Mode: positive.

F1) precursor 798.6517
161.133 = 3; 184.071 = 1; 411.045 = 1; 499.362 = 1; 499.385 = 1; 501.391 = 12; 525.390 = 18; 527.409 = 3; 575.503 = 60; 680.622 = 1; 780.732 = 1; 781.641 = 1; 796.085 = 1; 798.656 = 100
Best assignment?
Tentative composition C50H88NO6+. Observed at 9.4 min.
Annotated peaks: 798.656 C50H88NO6+ precursor; 575.503 C37H67O4+; 527.409 C34H55O4+; 525.390 C34H53O4+; 501.391 C32H53O4+; 161.133 C12H17+

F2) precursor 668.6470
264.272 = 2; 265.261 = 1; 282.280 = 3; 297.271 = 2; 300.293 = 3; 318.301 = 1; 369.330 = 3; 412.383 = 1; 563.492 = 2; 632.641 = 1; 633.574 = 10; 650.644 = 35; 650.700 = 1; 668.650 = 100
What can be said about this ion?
Neutral losses: H2O to 650.644. Formula candidates: C42H86NO4+ (32% of fragment height). Observed at 8.8 min.

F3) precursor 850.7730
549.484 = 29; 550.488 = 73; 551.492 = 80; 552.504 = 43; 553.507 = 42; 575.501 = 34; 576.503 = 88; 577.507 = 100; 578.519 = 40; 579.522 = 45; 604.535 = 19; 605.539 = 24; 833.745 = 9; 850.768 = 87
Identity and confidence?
Tentative composition C53H102NO6+. What was isolated is the M+2 isotope of that ion. Estimated probability 0.75. Observed at 10.4 min.

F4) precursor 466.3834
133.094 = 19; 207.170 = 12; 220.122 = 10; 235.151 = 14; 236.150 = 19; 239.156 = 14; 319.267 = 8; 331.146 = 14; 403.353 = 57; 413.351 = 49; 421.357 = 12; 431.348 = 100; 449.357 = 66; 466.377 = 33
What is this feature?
Neutral losses: NH3 to 449.357, H2O + NH3 to 431.348. Observed at 2.4 min.

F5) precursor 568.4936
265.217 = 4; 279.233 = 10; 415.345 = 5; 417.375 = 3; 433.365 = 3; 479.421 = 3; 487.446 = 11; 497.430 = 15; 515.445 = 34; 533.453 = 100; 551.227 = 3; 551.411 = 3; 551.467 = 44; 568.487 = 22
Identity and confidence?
Tentative composition C34H66NO5+. Estimated probability 0.58. Observed at 3.3 min.
Annotated peaks: 551.467 C34H63O5+ (NH3 lost); 533.453 C34H61O4+ (H2O + NH3 lost); 515.445 C34H59O3+ (2 H2O + NH3 lost); 415.345 C24H47O5+; 279.233 C18H31O2+; 265.217 C17H29O2+

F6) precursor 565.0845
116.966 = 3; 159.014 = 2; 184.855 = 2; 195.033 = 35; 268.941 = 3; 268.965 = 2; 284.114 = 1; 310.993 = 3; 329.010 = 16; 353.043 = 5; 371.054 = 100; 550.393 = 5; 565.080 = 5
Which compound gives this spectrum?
Formula candidates: C21H27O14P2+ (87% of fragment height). Observed at 6.3 min.

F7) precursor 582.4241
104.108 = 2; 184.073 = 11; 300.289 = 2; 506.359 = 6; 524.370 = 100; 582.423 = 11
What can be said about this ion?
Formula candidates: C35H56N3O4+ (100% of fragment height). Observed at 2.5 min.

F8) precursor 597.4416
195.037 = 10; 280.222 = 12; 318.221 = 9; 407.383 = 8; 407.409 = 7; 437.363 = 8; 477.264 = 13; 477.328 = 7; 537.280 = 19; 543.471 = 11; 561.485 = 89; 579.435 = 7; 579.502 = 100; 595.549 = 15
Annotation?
Tentative composition C36H62NaO5+. This ion alone may not settle the call. Observed at 2.3 min.

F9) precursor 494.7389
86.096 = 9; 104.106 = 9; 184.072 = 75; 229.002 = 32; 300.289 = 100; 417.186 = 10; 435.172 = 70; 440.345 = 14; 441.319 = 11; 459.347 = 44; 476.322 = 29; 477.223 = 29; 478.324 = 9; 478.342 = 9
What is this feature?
By mass alone: 104.106 C5H14NO+, 86.096 C5H12N+. Observed at 1.7 min.

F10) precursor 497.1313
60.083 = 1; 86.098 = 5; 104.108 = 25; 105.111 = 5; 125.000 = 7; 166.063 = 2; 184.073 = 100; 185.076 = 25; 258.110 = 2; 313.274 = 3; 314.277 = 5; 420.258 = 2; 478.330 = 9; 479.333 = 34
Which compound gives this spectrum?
By mass alone: 104.108 C5H14NO+, 86.098 C5H12N+. Commonly read as 104.108 (choline), though other structures fit. Observed at 1.7 min.

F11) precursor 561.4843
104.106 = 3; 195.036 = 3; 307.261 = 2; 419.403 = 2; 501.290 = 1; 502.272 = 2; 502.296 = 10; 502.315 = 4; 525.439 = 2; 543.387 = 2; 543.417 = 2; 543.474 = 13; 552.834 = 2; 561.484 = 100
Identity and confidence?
Neutral losses: H2O to 543.474. By mass alone: 104.106 C5H14NO+. Commonly read as 104.106 (choline), though other structures fit. Observed at 3.0 min.

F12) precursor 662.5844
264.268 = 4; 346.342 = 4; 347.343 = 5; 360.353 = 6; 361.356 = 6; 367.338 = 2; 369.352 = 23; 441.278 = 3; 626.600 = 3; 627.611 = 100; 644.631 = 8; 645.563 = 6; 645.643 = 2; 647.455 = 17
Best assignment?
Ion formula C45H76NO2+; adduct and structure open. This ion alone may not settle the call. Much of the strong signal is not assigned to this ion. Observed at 9.1 min.

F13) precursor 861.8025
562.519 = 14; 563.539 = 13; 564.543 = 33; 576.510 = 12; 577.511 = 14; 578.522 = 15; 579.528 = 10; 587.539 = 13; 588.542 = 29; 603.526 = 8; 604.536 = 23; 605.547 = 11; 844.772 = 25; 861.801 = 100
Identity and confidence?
Tentative composition C55H106NO5+. What was isolated is the M+1 isotope of that ion. Estimated probability 0.83. Observed at 10.9 min.

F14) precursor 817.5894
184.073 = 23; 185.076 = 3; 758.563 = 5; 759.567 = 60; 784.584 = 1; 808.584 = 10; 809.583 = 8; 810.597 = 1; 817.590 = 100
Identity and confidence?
A weak lead: PC O-40:8, C48H82NO7P, [M+H]+. What was isolated is the M+1 isotope of that ion. Estimated probability 0.57. Observed at 6.7 min.

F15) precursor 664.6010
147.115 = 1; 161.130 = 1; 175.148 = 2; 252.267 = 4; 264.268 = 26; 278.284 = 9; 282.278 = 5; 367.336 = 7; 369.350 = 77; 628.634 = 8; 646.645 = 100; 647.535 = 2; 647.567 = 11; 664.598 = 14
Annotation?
Ion formula C45H78NO2+; adduct and structure open. Observed at 9.2 min.

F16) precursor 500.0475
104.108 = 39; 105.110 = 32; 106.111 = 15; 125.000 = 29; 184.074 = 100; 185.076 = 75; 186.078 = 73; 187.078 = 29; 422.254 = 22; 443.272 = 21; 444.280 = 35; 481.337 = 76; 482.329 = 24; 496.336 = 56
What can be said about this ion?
By mass alone: 104.108 C5H14NO+. Commonly read as 104.108 (choline), though other structures fit. Observed at 1.7 min.

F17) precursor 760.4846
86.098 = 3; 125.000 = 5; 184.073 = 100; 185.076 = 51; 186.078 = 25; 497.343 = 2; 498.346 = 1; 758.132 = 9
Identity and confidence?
Tentative composition C41H72NNaO8P+. Estimated probability 0.87. Observed at 6.4 min.

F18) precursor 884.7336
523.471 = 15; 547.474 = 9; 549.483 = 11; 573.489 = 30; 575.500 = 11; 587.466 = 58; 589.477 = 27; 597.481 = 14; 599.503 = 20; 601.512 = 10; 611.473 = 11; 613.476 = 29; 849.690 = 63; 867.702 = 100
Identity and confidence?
Likely formula C55H94O7 ([M+NH4]+, ion C55H98NO7+). Estimated probability 0.95. Observed at 9.0 min.
Annotated peaks: 867.702 C55H95O7+ (NH3 lost); 611.473 C39H63O5+; 599.503 C39H67O4+; 587.466 C37H63O5+; 575.500 C37H67O4+; 573.489 C37H65O4+; 547.474 C35H63O4+; 523.471 C33H63O4+

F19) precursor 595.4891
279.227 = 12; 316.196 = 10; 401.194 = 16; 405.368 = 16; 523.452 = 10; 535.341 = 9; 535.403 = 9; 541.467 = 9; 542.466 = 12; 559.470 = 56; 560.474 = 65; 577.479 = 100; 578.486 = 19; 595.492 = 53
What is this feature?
Tentative composition C36H67O6+. This scan alone may not settle the call. Estimated probability 0.78. Observed at 2.2 min.
Annotated peaks: 595.492 C36H67O6+ precursor; 577.479 C36H65O5+ (H2O lost); 559.470 C36H63O4+ (2 H2O lost); 523.452 C36H59O2+ (H8O4 lost)

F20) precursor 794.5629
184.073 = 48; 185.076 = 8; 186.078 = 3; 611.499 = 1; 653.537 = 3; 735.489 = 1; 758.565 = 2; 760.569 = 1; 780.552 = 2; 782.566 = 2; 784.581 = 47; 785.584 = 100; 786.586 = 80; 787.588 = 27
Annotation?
Ion formula C45H81NO8P+; adduct and structure open. Much of the strong signal is not assigned to this ion. Observed at 6.6 min.

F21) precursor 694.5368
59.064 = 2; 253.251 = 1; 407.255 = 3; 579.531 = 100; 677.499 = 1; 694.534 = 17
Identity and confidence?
Ion formula C37H77NO8P+; adduct and structure open. Observed at 8.4 min.

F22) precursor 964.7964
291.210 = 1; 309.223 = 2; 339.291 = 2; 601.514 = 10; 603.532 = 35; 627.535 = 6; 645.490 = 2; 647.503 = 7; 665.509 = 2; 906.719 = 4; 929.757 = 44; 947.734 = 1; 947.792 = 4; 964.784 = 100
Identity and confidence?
Tentative composition C61H106NO7+. Observed at 9.4 min.
Annotated peaks: 929.757 C61H101O6+ (H2O + NH3 lost); 906.719 C57H96NO7+ (C4H10 lost); 665.509 C43H69O5+; 647.503 C43H67O4+; 627.535 C41H71O4+; 603.532 C39H71O4+; 601.514 C39H69O4+; 339.291 C21H39O3+; 309.223 C22H29O+

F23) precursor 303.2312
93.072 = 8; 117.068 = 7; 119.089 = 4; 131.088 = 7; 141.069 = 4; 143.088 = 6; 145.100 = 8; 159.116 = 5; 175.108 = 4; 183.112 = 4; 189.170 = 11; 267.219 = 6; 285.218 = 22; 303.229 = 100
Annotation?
Ion formula C20H31O2+; adduct and structure open. Observed at 9.3 min.

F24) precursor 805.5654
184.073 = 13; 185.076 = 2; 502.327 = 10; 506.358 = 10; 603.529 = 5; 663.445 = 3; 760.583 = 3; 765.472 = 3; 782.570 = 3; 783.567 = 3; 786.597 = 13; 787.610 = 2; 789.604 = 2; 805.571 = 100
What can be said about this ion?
Tentative composition C42H82N2O10P+. This ion alone may not settle the call. Estimated probability 0.62. Observed at 7.0 min.
Annotated peaks: 805.571 C42H82N2O10P+ precursor; 506.358 C26H53NO6P+; 184.073 C5H15NO4P+

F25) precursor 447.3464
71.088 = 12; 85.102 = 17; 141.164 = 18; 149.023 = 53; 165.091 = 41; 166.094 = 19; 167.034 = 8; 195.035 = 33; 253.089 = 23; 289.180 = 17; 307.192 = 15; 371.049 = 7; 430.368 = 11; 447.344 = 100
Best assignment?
Likely formula C28H46O4 ([M+H]+, ion C28H47O4+). Estimated probability 0.81. Observed at 5.5 min.
Ranked candidates for C28H46O4 [M+H]+: Didecyl phthalate, CCCCCCCCCCOC(=O)c1ccccc1C(=O)OCCCCCCCCCC, p=0.30; CCC(Oc1c(C)c(C)c2c(c1C)CCC(C)(CCCC(C)CCCC(C)C)O2)C(=O)O, p=0.11; Cc1c(C)c2c(c(C)c1O)CCC(C)(CCC(C)CCCC(C)CCCC(C)C(=O)O)O2 (in silico), p=0.03; something else, p=0.56
Annotated peaks: 447.344 C28H47O4+ precursor; 307.192 C18H27O4+; 289.180 C18H25O3+; 167.034 C8H7O4+; 165.091 C10H13O2+; 149.023 C8H5O3+; 141.164 C10H21+; 85.102 C6H13+

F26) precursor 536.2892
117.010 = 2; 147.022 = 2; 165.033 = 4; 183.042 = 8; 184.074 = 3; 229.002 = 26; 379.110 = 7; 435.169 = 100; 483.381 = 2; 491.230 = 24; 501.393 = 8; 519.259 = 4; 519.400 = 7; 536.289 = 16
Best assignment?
Formula candidates: C25H48NO7P2+ (79% of fragment height). Observed at 2.0 min.

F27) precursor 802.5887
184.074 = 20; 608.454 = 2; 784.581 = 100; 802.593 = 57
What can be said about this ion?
A weak lead: PC 36:2;O, C44H84NO9P, [M+H]+. This scan alone may not settle the call. Estimated probability 0.71. Observed at 5.3 min.
Annotated peaks: 802.593 C44H85NO9P+ precursor; 784.581 C44H83NO8P+ (H2O lost); 184.074 C5H15NO4P+

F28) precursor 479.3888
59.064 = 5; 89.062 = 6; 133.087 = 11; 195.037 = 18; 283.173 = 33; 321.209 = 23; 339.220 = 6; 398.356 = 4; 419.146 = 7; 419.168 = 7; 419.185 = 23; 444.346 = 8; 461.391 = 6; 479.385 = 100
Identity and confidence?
Tentative composition C26H55O7+. This ion alone may not settle the call. Observed at 2.6 min.

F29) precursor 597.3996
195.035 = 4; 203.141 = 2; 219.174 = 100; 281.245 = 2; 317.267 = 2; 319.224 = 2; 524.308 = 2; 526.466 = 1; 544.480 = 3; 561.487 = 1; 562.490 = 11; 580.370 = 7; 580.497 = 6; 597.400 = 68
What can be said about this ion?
Formula candidates: C34H53N4O5+ (62% of fragment height). Observed at 3.5 min.

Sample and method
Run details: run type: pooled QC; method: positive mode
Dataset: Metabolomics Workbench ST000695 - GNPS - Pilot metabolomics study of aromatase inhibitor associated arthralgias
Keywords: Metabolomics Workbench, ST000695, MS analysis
